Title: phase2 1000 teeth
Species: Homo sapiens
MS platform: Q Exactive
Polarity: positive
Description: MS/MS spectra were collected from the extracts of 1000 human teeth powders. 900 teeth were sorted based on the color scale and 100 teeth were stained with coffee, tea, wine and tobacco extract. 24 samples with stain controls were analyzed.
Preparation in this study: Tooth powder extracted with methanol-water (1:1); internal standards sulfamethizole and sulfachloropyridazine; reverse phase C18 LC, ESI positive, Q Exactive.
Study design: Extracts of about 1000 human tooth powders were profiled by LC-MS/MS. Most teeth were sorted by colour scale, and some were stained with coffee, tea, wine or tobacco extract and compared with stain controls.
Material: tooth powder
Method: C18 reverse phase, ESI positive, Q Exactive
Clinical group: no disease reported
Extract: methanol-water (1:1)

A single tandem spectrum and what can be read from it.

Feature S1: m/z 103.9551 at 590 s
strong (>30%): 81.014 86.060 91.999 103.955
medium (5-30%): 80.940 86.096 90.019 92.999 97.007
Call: No annotation.
